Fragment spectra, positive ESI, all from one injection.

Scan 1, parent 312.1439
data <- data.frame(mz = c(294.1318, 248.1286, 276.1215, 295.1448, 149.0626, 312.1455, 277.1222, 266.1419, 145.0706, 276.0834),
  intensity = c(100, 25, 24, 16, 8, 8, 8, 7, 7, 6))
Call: Tentative composition C15H22NO6+. A better scan would help confirm this. Confidence 0.84. RT 52 s.
Fragment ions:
  248.1286 C14H18NO3+ (loss of CH2O2 + H2O)
  276.1215 C15H18NO4+ (loss of 2 H2O)
  294.1318 C15H20NO5+ (loss of H2O)
  312.1455 C15H22NO6+ (precursor)

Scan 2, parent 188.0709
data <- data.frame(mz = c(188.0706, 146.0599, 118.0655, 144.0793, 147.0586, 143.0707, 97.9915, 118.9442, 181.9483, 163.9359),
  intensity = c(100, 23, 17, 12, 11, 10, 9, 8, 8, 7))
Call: The ion is C11H10NO2+. RT 54 s.

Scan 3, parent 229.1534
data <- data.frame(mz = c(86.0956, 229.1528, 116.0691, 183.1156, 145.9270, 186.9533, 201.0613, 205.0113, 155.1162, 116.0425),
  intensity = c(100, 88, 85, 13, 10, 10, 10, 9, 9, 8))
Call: The ion is C11H21N2O3+. A better scan would help confirm this. RT 58 s.

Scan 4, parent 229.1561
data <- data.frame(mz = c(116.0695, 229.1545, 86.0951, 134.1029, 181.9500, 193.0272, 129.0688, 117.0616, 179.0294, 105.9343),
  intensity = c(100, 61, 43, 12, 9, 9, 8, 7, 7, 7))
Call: Ion C11H21N2O3+, likely [M+H]+ of C11H20N2O3; structure open. Class: Carboxylic acids and derivatives. A better scan would help confirm this. Confidence 0.90. RT 62 s.
Ranked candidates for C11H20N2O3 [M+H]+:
  Leucylproline, CC(C)CC(N)C(=O)N1CCCC1C(=O)O 29%
  H-Ile-Pro-OH, CCC(C)C(N)C(=O)N1CCCC1C(=O)O 12%
  something else 59%
Fragment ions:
  116.0695 C5H10NO2+ (loss of C6H11NO)
  129.0688 C10H9+ (loss of CH12N2O3)
  229.1545 C11H21N2O3+ (precursor)

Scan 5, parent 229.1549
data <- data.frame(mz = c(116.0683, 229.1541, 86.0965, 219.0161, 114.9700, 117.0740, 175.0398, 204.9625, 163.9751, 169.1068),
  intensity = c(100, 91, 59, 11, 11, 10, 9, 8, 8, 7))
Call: Ion C11H21N2O3+, likely [M+H]+ of C11H20N2O3; structure open. RT 63 s.

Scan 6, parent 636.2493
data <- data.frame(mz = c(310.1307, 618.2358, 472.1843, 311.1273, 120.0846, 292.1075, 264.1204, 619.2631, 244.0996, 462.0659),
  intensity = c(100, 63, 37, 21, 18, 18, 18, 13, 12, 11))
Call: Losses from the precursor: H2O to 618.2358. RT 74 s.

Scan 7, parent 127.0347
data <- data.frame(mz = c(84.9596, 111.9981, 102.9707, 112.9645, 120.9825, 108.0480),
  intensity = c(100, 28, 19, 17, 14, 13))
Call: Reads as inorganic or metal-containing ion. Confidence 0.80. RT 86 s.

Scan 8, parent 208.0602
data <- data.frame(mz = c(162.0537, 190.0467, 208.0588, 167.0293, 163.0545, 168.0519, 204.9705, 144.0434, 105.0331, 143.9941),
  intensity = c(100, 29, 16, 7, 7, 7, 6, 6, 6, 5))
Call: Ion C10H10NO4+, likely [M+H]+ of C10H9NO4; structure open. A better scan would help confirm this. Confidence 0.92. RT 93 s.
Fragment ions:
  105.0331 C7H5O+ (loss of C3H5NO3)
  144.0434 C9H6NO+ (loss of CH2O2 + H2O)
  162.0537 C9H8NO2+ (loss of CH2O2)
  208.0588 C10H10NO4+ (precursor)

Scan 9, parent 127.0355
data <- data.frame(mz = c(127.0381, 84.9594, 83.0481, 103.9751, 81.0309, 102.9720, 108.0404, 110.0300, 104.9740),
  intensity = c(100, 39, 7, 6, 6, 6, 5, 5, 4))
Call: Reads as inorganic or metal-containing ion. A better scan would help confirm this. Confidence 0.65. RT 93 s.

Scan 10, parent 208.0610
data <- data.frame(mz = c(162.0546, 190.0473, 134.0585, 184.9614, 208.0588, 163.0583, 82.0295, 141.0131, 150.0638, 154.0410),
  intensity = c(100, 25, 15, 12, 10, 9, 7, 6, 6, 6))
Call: Ion C10H10NO4+, likely [M+H]+ of C10H9NO4; structure open. A better scan would help confirm this. Confidence 0.92. RT 96 s.
Fragment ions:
  82.0295 C4H4NO+ (loss of C6H6O3)
  162.0546 C9H8NO2+ (loss of CH2O2)
  208.0588 C10H10NO4+ (precursor)

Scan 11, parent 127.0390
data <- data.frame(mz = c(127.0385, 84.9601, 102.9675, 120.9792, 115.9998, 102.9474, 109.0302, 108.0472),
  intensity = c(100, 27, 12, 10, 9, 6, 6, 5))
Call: Reads as inorganic or metal-containing ion. Confidence 0.80. RT 99 s.

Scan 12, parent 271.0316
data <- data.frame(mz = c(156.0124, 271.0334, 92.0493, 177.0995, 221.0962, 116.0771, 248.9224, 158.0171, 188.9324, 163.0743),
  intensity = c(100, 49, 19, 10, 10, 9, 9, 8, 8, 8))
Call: The ion is C9H11N4O2S2+. RT 131 s.

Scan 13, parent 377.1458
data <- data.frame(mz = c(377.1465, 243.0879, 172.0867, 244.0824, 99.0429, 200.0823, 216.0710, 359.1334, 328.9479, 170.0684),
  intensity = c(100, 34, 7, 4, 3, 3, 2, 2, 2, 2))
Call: [M+H]+ of C17H20N4O6; best candidate, uncertain: Riboflavin, Cc1cc2nc3c(=O)[nH]c(=O)nc-3n(CC(O)C(O)C(O)CO)c2cc1C. Class: Pteridines and derivatives. Confidence 0.69. RT 139 s.
Ranked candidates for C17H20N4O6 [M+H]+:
  Riboflavin, Cc1cc2nc3c(=O)[nH]c(=O)nc-3n(CC(O)C(O)C(O)CO)c2cc1C 69%
  Cc1cc2nc(-c3nnco3)c(=O)n(CC(O)C(O)C(O)CO)c2cc1C 13%
  Cc1cc2nc3[nH]c(=O)n(CC(O)C(O)C(O)CO)c(=O)c3nc2cc1C 5%
  something else 13%
Fragment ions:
  172.0867 C10H10N3+
  200.0823 C11H10N3O+ (loss of C6H11NO5)
  243.0879 C12H11N4O2+ (loss of C5H10O4)
  244.0824 C10H14NO6+ (loss of C7H7N3)
  359.1334 C17H19N4O5+ (loss of H2O)
  377.1465 C17H21N4O6+ (precursor)

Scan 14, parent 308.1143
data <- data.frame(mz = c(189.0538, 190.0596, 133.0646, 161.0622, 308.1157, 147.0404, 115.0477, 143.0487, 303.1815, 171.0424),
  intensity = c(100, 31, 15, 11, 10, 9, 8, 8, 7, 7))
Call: Tentative composition C15H18NO6+. A better scan would help confirm this. Confidence 0.79. RT 141 s.
Fragment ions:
  133.0646 C9H9O+ (loss of C6H9NO5)
  143.0487 C10H7O+ (loss of C5H11NO5)
  189.0538 C11H9O3+ (loss of C4H9NO3)
  308.1157 C15H18NO6+ (precursor)

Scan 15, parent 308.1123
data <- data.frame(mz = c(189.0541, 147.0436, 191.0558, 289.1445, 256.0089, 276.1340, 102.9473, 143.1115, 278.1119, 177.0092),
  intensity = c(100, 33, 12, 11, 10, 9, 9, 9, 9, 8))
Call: Tentative composition C15H18NO6+. A better scan would help confirm this. Confidence 0.79. RT 142 s.
Fragment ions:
  147.0436 C9H7O2+ (loss of C6H11NO4)
  189.0541 C11H9O3+ (loss of C4H9NO3)

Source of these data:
Source: Homo sapiens
Acquired on: impact
Method: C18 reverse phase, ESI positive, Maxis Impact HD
Clinical group: healthy
Extract: ethanol-water (9:1)
Time: day 6
Material: feces
Dataset: Malawi Legume Study
